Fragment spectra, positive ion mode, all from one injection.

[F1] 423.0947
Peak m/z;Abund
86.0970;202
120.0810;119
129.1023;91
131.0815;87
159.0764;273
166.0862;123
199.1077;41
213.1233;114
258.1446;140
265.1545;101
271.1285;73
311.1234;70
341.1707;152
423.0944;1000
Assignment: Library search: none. No formula scored well. Small ions: 159.0764 C6H11N2O3+, 129.1023 C6H13N2O+, 120.0810 C8H10N+, 86.0970 C5H12N+. Possible markers: 120.0810 (phenylalanine immonium), 86.0970 (leucine or isoleucine immonium). Retention time: 4.0 min.

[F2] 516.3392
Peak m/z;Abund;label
86.0970;1000;C5H12N+
129.1023;94;C6H13N2O+
143.1179;83;C7H15N2O+
157.1335;126;C8H17N2O+
171.1491;90;C9H19N2O+
185.1289;106;C9H17N2O2+
185.1648;393;C10H21N2O+
187.1439;88;C9H19N2O2+
191.1026;102;C7H15N2O4+
201.1233;121;C9H17N2O3+
213.1597;372;C11H21N2O2+
215.1390;271;C10H19N2O3+
243.1338;105;C11H19N2O4+
286.1765;142;C13H24N3O4+
Assignment: Ion formula probably C24H46N5O7+. Retention time: 4.0 min.
Chance of each structure for C24H45N5O7 [M+H]+: CCC(C)C(N)C(=O)NC(C(=O)NC(C)C(=O)NC(C(=O)NC(C(=O)O)C(C)O)C(C)CC)C(C)C (in silico) (0.10); CCC(C)C(N)C(=O)NC(CC(C)C)C(=O)NC(C(=O)NC(C)C(=O)NC(C(=O)O)C(C)C)C(C)O (0.03); something else (0.87)

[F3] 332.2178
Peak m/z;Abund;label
84.0814;15;
86.0970;632;C5H12N+
87.0558;70;C3H7N2O+
105.0656;14;
120.0811;28;
128.1071;59;C7H14NO+
129.1024;14;
132.1020;98;C6H14NO2+
173.1284;1000;C8H17N2O2+
201.1233;238;C9H17N2O3+
219.1338;143;C9H19N2O4+
245.1862;13;
332.2202;33;C15H30N3O5+ precursor
Assignment: [M+H]+ of C15H29N3O5; a weak lead is Ser-Ile-Leu, CCC(C)C(NC(=O)C(N)CO)C(=O)NC(CC(C)C)C(=O)O or something close to it. Retention time: 4.0 min.
Chance of each structure for C15H29N3O5 [M+H]+: Ser-Ile-Ile, CCC(C)C(NC(=O)C(NC(=O)C(N)CO)C(C)CC)C(=O)O (0.16); Ser-Ile-Leu, CCC(C)C(NC(=O)C(N)CO)C(=O)NC(CC(C)C)C(=O)O (0.10); Ser-Leu-Leu, CC(C)CC(NC(=O)C(CC(C)C)NC(=O)C(N)CO)C(=O)O (0.04); Ser-Leu-Ile, CCC(C)C(NC(=O)C(CC(C)C)NC(=O)C(N)CO)C(=O)O (0.04); something else (0.66)

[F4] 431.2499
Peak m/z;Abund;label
86.0970;1000;C5H12N+
101.0714;87;C4H9N2O+
116.0709;85;C5H10NO2+
129.1025;64;C6H13N2O+
132.1021;101;C6H14NO2+
141.0658;86;C6H9N2O2+
159.0765;95;C6H11N2O3+
173.1285;717;C8H17N2O2+
187.0715;128;C7H11N2O4+
201.1234;465;C9H17N2O3+
215.1391;71;C10H19N2O3+
231.1703;345;C11H23N2O3+
245.1859;113;C12H25N2O3+
300.1914;63;C14H26N3O4+
Assignment: C19H35N4O7+; most likely C19H34N4O7 as [M+H]+. No structure assigned. Retention time: 4.2 min.

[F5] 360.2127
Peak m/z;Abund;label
86.0970;1000;C5H12N+
87.1003;69;
88.0399;43;C3H6NO2+
120.0810;70;C8H10N+
132.1019;124;C6H14NO2+
141.1023;84;C7H13N2O+
155.1179;32;
156.1020;87;C8H14NO2+
183.1130;181;C9H15N2O2+
200.1392;56;C9H18N3O2+
201.1235;919;C9H17N2O3+
229.1182;235;C10H17N2O4+
247.1289;94;C10H19N2O5+
325.1270;35;
Assignment: [M+H]+ of C16H29N3O6; a weak lead is Leu-Asp-Ile, CCC(C)C(NC(=O)C(CC(=O)O)NC(=O)C(N)CC(C)C)C(=O)O or something close to it. Retention time: 4.2 min.
Chance of each structure for C16H29N3O6 [M+H]+: Ile-Asp-Ile, CCC(C)C(N)C(=O)NC(CC(=O)O)C(=O)NC(C(=O)O)C(C)CC (0.13); Leu-Asp-Ile, CCC(C)C(NC(=O)C(CC(=O)O)NC(=O)C(N)CC(C)C)C(=O)O (0.08); Ile-Asp-Leu, CCC(C)C(N)C(=O)NC(CC(=O)O)C(=O)NC(CC(C)C)C(=O)O (0.06); Leu-Asp-Leu, CC(C)CC(N)C(=O)NC(CC(=O)O)C(=O)NC(CC(C)C)C(=O)O (0.06); something else (0.67)

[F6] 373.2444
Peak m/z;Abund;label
84.0450;46;C4H6NO+
84.0814;33;
86.0970;1000;C5H12N+
101.0713;36;
129.1023;33;
131.1180;114;C6H15N2O+
132.1020;97;C6H14NO2+
143.1180;69;C7H15N2O+
157.1335;99;C8H17N2O+
196.1444;60;C10H18N3O+
197.1286;90;C10H17N2O2+
225.1234;54;C11H17N2O3+
242.1499;227;C11H20N3O3+
245.1857;42;C12H25N2O3+
Assignment: [M+H]+ of C17H32N4O5; a weak lead is Gln-Leu-Ile, CCC(C)C(NC(=O)C(CC(C)C)NC(=O)C(N)CCC(N)=O)C(=O)O or something close to it. Likely class: Carboxylic acids and derivatives. Retention time: 4.2 min.

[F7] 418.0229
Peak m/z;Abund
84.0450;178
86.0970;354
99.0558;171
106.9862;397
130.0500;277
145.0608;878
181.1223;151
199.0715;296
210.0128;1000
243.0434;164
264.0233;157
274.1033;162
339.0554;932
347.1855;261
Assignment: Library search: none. No formula scored well. Small ions: 145.0608 C5H9N2O3+, 130.0500 C5H8NO3+, 99.0558 C4H7N2O+, 86.0970 C5H12N+, 84.0450 C4H6NO+. Possible markers: 86.0970 (leucine or isoleucine immonium), 84.0450 (glutamate or glutamine fragment). Retention time: 4.2 min.

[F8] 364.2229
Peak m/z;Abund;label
84.0448;14;
84.0813;17;
86.0970;76;C5H12N+
116.0707;11;
120.0809;144;C8H10N+
129.1023;16;
166.0862;116;C9H12NO2+
171.1491;1000;C9H19N2O+
199.1440;331;C10H19N2O2+
251.1364;17;
265.1548;61;C14H21N2O3+ (loss of C5H9NO)
Assignment: Likely Val-Val-Phe, CC(C)C(N)C(=O)NC(C(=O)NC(Cc1ccccc1)C(=O)O)C(C)C or a close isomer (C19H29N3O4, [M+H]+). Retention time: 4.2 min.
Chance of each structure for C19H29N3O4 [M+H]+: Val-Val-Phe, CC(C)C(N)C(=O)NC(C(=O)NC(Cc1ccccc1)C(=O)O)C(C)C (0.75); something else (0.25)

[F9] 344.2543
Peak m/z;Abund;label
86.0969;1000;C5H12N+
132.1019;18;
185.1646;668;C10H21N2O+
199.1803;198;C11H23N2O+
213.1595;200;C11H21N2O2+
227.1751;51;C12H23N2O2+
231.1713;14;
245.1856;48;C12H25N2O3+ (loss of C5H9NO)
Assignment: [M+H]+ of C17H33N3O4; a weak lead is Val-Leu-Ile, CCC(C)C(NC(=O)C(CC(C)C)NC(=O)C(N)C(C)C)C(=O)O or something close to it. Retention time: 4.2 min.

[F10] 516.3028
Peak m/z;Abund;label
86.0970;1000;C5H12N+
129.1024;94;C6H13N2O+
132.1020;169;C6H14NO2+
143.1178;93;C7H15N2O+
157.1335;151;C8H17N2O+
185.1288;114;C9H17N2O2+
185.1648;419;C10H21N2O+
201.1232;75;C9H17N2O3+
213.1597;153;C11H21N2O2+
229.1184;74;C10H17N2O4+
240.1340;73;C11H18N3O3+
286.1395;146;C12H20N3O5+
304.1511;75;C12H22N3O6+
328.1864;73;C15H26N3O5+
Assignment: C23H42N5O8+; most likely C23H41N5O8 as [M+H]+. No structure assigned. Retention time: 4.3 min.

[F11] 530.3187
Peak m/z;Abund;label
86.0970;1000;C5H12N+
102.0555;82;C4H8NO2+
129.1023;81;C6H13N2O+
143.1180;225;C7H15N2O+
171.1127;187;C8H15N2O2+
185.1648;259;C10H21N2O+
199.1804;81;C11H23N2O+
201.1233;227;C9H17N2O3+
213.1623;136;
215.1389;107;C10H19N2O3+
229.1182;149;C10H17N2O4+
245.1129;137;C10H17N2O5+
300.1549;135;C13H22N3O5+
328.1864;109;C15H26N3O5+
Assignment: C24H44N5O8+; most likely C24H43N5O8 as [M+H]+. No structure assigned. Retention time: 4.4 min.

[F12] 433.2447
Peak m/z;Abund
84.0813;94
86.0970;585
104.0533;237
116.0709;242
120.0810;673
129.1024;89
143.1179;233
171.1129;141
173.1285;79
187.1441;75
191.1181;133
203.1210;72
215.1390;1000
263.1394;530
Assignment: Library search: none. Formula candidates: C22H33N4O5+ 0.16. Small ions: 173.1285 C8H17N2O2+, 171.1129 C8H15N2O2+, 143.1179 C7H15N2O+, 129.1024 C6H13N2O+, 120.0810 C8H10N+, 116.0709 C5H10NO2+, 86.0970 C5H12N+, 84.0813 C5H10N+. Possible markers: 120.0810 (phenylalanine immonium), 86.0970 (leucine or isoleucine immonium). Retention time: 4.4 min.

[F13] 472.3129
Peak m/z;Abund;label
84.0450;125;C4H6NO+
84.0814;77;C5H10N+
86.0970;1000;C5H12N+
101.0714;96;C4H9N2O+
129.1024;109;C6H13N2O+
132.1022;88;C6H14NO2+
143.1179;144;C7H15N2O+
171.1129;159;C8H15N2O2+
185.1649;168;C10H21N2O+
197.1286;81;C10H17N2O2+
213.1597;99;C11H21N2O2+
242.1498;283;C11H20N3O3+
243.1338;109;C11H19N2O4+
270.1811;92;C13H24N3O3+
Assignment: C22H42N5O6+; most likely C22H41N5O6 as [M+H]+. No structure assigned. Retention time: 4.4 min.

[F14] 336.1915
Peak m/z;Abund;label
75.0559;151;C2H7N2O+
86.0970;583;C5H12N+
101.0600;43;C5H9O2+
120.0810;569;C8H10N+
129.0547;79;C6H9O3+
136.0618;293;
143.1179;1000;C7H15N2O+
148.0617;170;
155.0701;46;C8H11O3+
166.0862;272;C9H12NO2+
171.1127;124;C8H15N2O2+
177.1025;50;C10H13N2O+
204.1243;484;
223.1080;33;
Assignment: [M+H]+ of C17H25N3O4; a weak lead is Gly-Leu-Phe, CC(C)CC(NC(=O)CN)C(=O)NC(Cc1ccccc1)C(=O)O or something close to it. Retention time: 4.5 min.
Chance of each structure for C17H25N3O4 [M+H]+: Gly-Ile-Phe, CCC(C)C(NC(=O)CN)C(=O)NC(Cc1ccccc1)C(=O)O (0.22); Gly-Leu-Phe, CC(C)CC(NC(=O)CN)C(=O)NC(Cc1ccccc1)C(=O)O (0.19); something else (0.59)

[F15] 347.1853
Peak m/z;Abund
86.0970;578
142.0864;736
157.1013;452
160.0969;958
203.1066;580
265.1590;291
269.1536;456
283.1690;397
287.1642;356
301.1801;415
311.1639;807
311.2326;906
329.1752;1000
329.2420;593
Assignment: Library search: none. No formula scored well. Neutral losses: H2O to 329.1752, 2 H2O to 311.1639, CH2O2 to 301.1801, CH2O2 + H2O to 283.1690. Small ions: 160.0969 C7H14NO3+, 157.1013 C12H13+, 142.0864 C7H12NO2+, 86.0970 C5H12N+. Possible markers: 86.0970 (leucine or isoleucine immonium). Retention time: 4.5 min.

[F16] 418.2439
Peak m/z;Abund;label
86.0969;225;
120.0809;90;
163.1116;166;C11H15O+
181.1221;251;C11H17O2+
191.0701;92;C11H11O3+
245.1161;90;
283.1693;116;C19H23O2+
287.1641;115;C18H23O3+
301.1794;323;C19H25O3+
311.1638;147;
319.1898;113;C19H27O4+ (loss of CH9NO4)
329.1745;609;C20H25O4+ (loss of H11NO4)
347.1851;1000;C20H27O5+ (loss of H9NO3)
365.1968;91;C20H29O6+ (loss of 2 H2O + NH3)
Assignment: Ion formula probably C20H36NO8+. Retention time: 4.5 min.

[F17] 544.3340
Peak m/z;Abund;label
86.0970;1000;C5H12N+
116.0710;84;C5H10NO2+
120.0810;126;C8H10N+
129.1024;91;C6H13N2O+
132.1020;80;C6H14NO2+
171.1127;83;C8H15N2O2+
185.1648;272;C10H21N2O+
199.1805;147;C11H23N2O+
201.0872;92;C8H13N2O4+
213.1596;209;C11H21N2O2+
215.1389;98;C10H19N2O3+
227.1755;114;C12H23N2O2+
229.1546;83;C11H21N2O3+
243.1333;99;C11H19N2O4+
Assignment: C25H46N5O8+; most likely C25H45N5O8 as [M+H]+. No structure assigned. Retention time: 4.5 min.

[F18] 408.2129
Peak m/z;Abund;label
84.0449;154;C4H6NO+
86.0969;1000;C5H12N+
102.0553;143;C4H8NO2+
120.0810;773;C8H10N+
132.1020;271;C6H14NO2+
136.0757;197;C8H10NO+
166.0862;340;C9H12NO2+
197.1285;193;C10H17N2O2+
215.1390;505;C10H19N2O3+
231.1127;305;C13H15N2O2+
243.1337;175;C11H19N2O4+
249.1231;188;C13H17N2O3+
249.1593;92;C14H21N2O2+
277.1178;82;C14H17N2O4+
Assignment: [M+H]+ of C20H29N3O6; a weak lead is Glu-Ile-Phe, CCC(C)C(NC(=O)C(N)CCC(=O)O)C(=O)NC(Cc1ccccc1)C(=O)O or something close to it. Retention time: 4.6 min.
Chance of each structure for C20H29N3O6 [M+H]+: Glu-Leu-Phe, CC(C)CC(NC(=O)C(N)CCC(=O)O)C(=O)NC(Cc1ccccc1)C(=O)O (0.30); Glu-Ile-Phe, CCC(C)C(NC(=O)C(N)CCC(=O)O)C(=O)NC(Cc1ccccc1)C(=O)O (0.28); something else (0.42)

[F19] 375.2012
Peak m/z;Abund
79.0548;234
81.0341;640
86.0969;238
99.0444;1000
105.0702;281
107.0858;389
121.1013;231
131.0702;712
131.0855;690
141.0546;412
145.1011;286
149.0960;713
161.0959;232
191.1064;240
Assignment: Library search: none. No formula scored well. Small ions: 149.0960 C10H13O+, 141.0546 C7H9O3+, 131.0702 C6H11O3+, 107.0858 C8H11+, 105.0702 C8H9+, 99.0444 C5H7O2+, 86.0969 C5H12N+, 81.0341 C5H5O+, 79.0548 C6H7+. Possible markers: 86.0969 (leucine or isoleucine immonium). Retention time: 4.6 min.

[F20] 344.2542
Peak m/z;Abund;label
86.0970;1000;C5H12N+
89.0602;23;
132.1019;48;C6H14NO2+
133.0318;332;
185.1648;968;C10H21N2O+
199.1804;24;
213.1597;342;C11H21N2O2+
231.1702;68;C11H23N2O3+
245.1160;18;
245.1858;38;
263.1271;22;
291.1224;24;
309.1329;30;
327.1445;26;
Assignment: [M+H]+ of C17H33N3O4; a weak lead is Val-Leu-Ile, CCC(C)C(NC(=O)C(CC(C)C)NC(=O)C(N)C(C)C)C(=O)O or something close to it. Likely class: Polypeptides. Retention time: 4.6 min.

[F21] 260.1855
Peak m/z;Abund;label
84.0813;19;
86.0970;38;
100.1125;1000;C6H14N+
120.0811;16;
129.1024;25;
146.1175;872;C7H16NO2+
165.0907;19;
179.1068;22;
183.1017;23;
207.1018;31;
225.1118;30;
228.1015;27;
243.1228;23;
260.1852;446;C13H26NO4+ precursor
Assignment: Ion formula probably C13H26NO4+. Likely class: Carboxylic acids and derivatives. Retention time: 4.7 min.

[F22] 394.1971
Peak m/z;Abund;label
84.0813;44;C5H10N+
86.0970;505;C5H12N+
120.0810;1000;C8H10N+
130.0652;94;C9H8N+
132.1020;107;C6H14NO2+
166.0862;60;C9H12NO2+
172.0757;63;C11H10NO+
175.0866;197;C10H11N2O+
190.0861;62;C11H12NO2+
201.1234;265;C9H17N2O3+
217.0973;165;C12H13N2O2+
229.1186;47;C10H17N2O4+
235.1076;962;C12H15N2O3+
263.1027;171;C13H15N2O4+
Assignment: C19H28N3O6+; most likely C19H27N3O6 as [M+H]+. No structure assigned. Retention time: 4.7 min.
Chance of each structure for C19H27N3O6 [M+H]+: Asp-Phe-Leu, CC(C)CC(NC(=O)C(Cc1ccccc1)NC(=O)C(N)CC(=O)O)C(=O)O (0.30); Asp-Phe-Ile, CCC(C)C(NC(=O)C(Cc1ccccc1)NC(=O)C(N)CC(=O)O)C(=O)O (0.18); something else (0.52)

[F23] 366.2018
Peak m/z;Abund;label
84.0813;37;
86.0970;375;C5H12N+
87.0559;99;C3H7N2O+
120.0810;427;C8H10N+
128.1071;47;C7H14NO+
132.1019;44;C6H14NO2+
156.1019;59;C8H14NO2+
162.0914;48;C10H12NO+
166.0863;129;C9H12NO2+
173.1285;1000;C8H17N2O2+
201.1234;160;C9H17N2O3+
207.1131;158;C11H15N2O2+
219.1335;46;C9H19N2O4+
235.1081;43;C12H15N2O3+
Assignment: [M+H]+ of C18H27N3O5; a weak lead is Ser-Leu-Phe, CC(C)CC(NC(=O)C(N)CO)C(=O)NC(Cc1ccccc1)C(=O)O or something close to it. Retention time: 4.7 min.
Chance of each structure for C18H27N3O5 [M+H]+: Ser-Leu-Phe, CC(C)CC(NC(=O)C(N)CO)C(=O)NC(Cc1ccccc1)C(=O)O (0.26); Ser-Ile-Phe, CCC(C)C(NC(=O)C(N)CO)C(=O)NC(Cc1ccccc1)C(=O)O (0.07); something else (0.67)

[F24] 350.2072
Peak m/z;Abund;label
84.0814;38;
86.0970;734;C5H12N+
120.0810;1000;C8H10N+
129.1022;42;C6H13N2O+
132.1019;85;C6H14NO2+
143.1176;46;C7H15N2O+
157.1335;607;C8H17N2O+
166.0862;138;C9H12NO2+
180.1019;161;C10H14NO2+
185.1283;165;C9H17N2O2+
191.1179;343;C11H15N2O+
203.1387;53;C9H19N2O3+
219.1132;135;C12H15N2O2+
279.1702;33;
Assignment: [M+H]+ of C18H27N3O4; a weak lead is Ala-Phe-Ile, CCC(C)C(NC(=O)C(Cc1ccccc1)NC(=O)C(C)N)C(=O)O or something close to it. Retention time: 4.8 min.
Chance of each structure for C18H27N3O4 [M+H]+: Ala-Phe-Leu, CC(C)CC(NC(=O)C(Cc1ccccc1)NC(=O)C(C)N)C(=O)O (0.16); Ala-Phe-Ile, CCC(C)C(NC(=O)C(Cc1ccccc1)NC(=O)C(C)N)C(=O)O (0.12); something else (0.72)

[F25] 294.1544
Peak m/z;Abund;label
86.0971;11;
87.0446;1000;C4H7O2+
105.0549;308;C4H9O3+
131.0703;12;
155.0702;296;C8H11O3+
173.0808;283;C8H13O4+
191.0913;226;C8H15O5+
199.0521;14;
259.1173;56;C12H19O6+ (loss of H2O + NH3)
276.1236;13;
277.1278;18;
Assignment: Tentatively 3R-[3R-(3R-Hydroxybutyryloxy)-butyryloxy)buteric acid, CC(O)CC(=O)OC(C)CC(=O)OC(C)CC(=O)O (C12H20O7, [M+NH4]+). Likely class: Carboxylic acids and derivatives. Retention time: 4.8 min.
Chance of each structure for C12H20O7 [M+NH4]+: 3R-[3R-(3R-Hydroxybutyryloxy)-butyryloxy)buteric acid, CC(O)CC(=O)OC(C)CC(=O)OC(C)CC(=O)O (0.70); something else (0.30)

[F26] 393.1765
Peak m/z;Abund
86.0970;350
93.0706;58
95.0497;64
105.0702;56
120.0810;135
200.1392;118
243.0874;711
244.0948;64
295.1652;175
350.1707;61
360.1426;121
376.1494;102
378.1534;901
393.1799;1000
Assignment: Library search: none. Formula candidates: C18H25N4O6+ 0.81. Top candidate: [M+H]+ of C18H24N4O6. Under C18H25N4O6+: fragments: 376.1494 C18H22N3O6+, 350.1707 C17H24N3O5+, 295.1652 C15H23N2O4+, 200.1392 C9H18N3O2+, 120.0810 C8H10N+, 105.0702 C8H9+, 95.0497 C6H7O+, 93.0706 C7H9+, 86.0970 C5H12N+. Retention time: 4.9 min.

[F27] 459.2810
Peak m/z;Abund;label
86.0970;1000;C5H12N+
116.0708;45;C5H10NO2+
120.0810;60;C8H10N+
132.1019;64;C6H14NO2+
169.0972;62;C8H13N2O2+
187.1079;117;C8H15N2O3+
199.1805;84;C11H23N2O+
201.1234;215;C9H17N2O3+
215.1029;165;C9H15N2O4+
229.1186;115;C10H17N2O4+
231.1702;52;C11H23N2O3+
233.1495;58;C10H21N2O4+
245.1859;161;C12H25N2O3+
328.1871;61;C15H26N3O5+
Assignment: [M+H]+ of C21H38N4O7; a weak lead is CCC(C)C(N)C(=O)NC(CC(C)C)C(=O)NC(CC(=O)O)C(=O)NC(C(=O)O)C(C)C or something close to it. Retention time: 4.9 min.

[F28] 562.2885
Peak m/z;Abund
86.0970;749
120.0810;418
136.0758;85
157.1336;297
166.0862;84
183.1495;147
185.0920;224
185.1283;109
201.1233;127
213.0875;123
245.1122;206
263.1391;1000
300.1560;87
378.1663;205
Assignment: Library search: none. No formula scored well. Small ions: 157.1336 C8H17N2O+, 136.0758 C8H10NO+, 120.0810 C8H10N+, 86.0970 C5H12N+. Possible markers: 120.0810 (phenylalanine immonium), 86.0970 (leucine or isoleucine immonium). Retention time: 4.9 min.

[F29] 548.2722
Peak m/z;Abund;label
86.0970;873;C5H12N+
89.0602;163;C4H9O2+
115.0871;159;C5H11N2O+
116.0710;137;C5H10NO2+
117.0549;215;C5H9O3+
120.0810;712;C8H10N+
185.0925;157;C8H13N2O3+
217.1337;1000;C13H17N2O+
229.1548;504;C11H21N2O3+
245.1294;511;C14H17N2O2+
263.1400;159;C14H19N2O3+
270.1086;219;C11H16N3O5+
279.1706;225;C15H23N2O3+
376.2234;605;C20H30N3O4+
Assignment: Ion formula probably C26H38N5O8+. Retention time: 4.9 min.

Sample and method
Source given for the study: environmental samples
MS platform: Q Exactive
Run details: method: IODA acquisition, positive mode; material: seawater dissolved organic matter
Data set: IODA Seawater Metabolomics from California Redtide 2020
Tags: DOM, Redtide, California, IODA, DDA, LC-MS/MS
